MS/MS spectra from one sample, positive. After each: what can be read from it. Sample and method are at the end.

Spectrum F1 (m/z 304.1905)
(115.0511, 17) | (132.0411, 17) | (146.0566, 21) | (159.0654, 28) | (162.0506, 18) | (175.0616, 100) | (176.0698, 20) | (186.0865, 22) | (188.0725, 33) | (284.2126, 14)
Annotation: Composition C18H26NO3+; not identified further. Much of the strong signal is not assigned to this ion. Elutes at 6.7 min.

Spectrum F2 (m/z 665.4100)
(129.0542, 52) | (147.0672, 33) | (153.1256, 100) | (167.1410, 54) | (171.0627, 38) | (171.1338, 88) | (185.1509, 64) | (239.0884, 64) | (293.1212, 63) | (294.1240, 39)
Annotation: Tentative composition C33H61O13+. Much of the strong signal is not assigned to this ion. Elutes at 7.3 min.

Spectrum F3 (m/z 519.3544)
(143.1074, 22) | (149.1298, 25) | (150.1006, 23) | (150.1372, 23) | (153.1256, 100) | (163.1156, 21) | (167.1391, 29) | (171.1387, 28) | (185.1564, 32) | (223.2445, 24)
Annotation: By mass alone: 171.1387 C10H19O2+, 143.1074 C8H15O2+. Elutes at 7.9 min.

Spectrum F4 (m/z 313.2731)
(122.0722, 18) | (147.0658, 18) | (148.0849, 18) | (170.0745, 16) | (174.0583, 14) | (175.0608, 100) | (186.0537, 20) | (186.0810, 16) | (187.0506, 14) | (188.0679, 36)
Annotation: No annotation. Elutes at 8.1 min.

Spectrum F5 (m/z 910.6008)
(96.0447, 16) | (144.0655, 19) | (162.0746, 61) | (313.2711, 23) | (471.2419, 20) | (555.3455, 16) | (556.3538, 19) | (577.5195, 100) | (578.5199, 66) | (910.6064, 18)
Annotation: By mass alone: 144.0655 C6H10NO3+. Elutes at 8.2 min.

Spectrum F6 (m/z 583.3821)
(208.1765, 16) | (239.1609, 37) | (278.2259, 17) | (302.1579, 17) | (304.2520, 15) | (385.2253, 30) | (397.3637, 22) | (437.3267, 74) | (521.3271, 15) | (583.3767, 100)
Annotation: Losses from the precursor: C6H10O4 to 437.3267. Elutes at 9.0 min.

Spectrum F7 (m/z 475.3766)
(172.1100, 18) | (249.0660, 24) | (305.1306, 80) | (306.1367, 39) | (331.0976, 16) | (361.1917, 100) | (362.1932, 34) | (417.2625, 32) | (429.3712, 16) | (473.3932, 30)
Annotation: Losses from the precursor: CH2O2 to 429.3712. Elutes at 10.0 min.

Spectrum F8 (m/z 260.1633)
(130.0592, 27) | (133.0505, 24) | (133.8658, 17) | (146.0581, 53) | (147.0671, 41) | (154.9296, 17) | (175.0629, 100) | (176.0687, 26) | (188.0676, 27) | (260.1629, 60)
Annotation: [M+H]+ of C16H21NO2; probably 2-heptyl-3-hydroxy-4(1H)-Quinolone, CCCCCCCc1nc2ccccc2c(O)c1O or a near isomer. Much of the strong signal is not assigned to this ion. Elutes at 13.4 min.

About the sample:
Organism: Pseudomonas aeruginosa
Acquired on: maXis
Run details: treatment: no bicarbonate (control); strain: PA14
Study: Bicarbonate and Pseudomonas 3D
Accession: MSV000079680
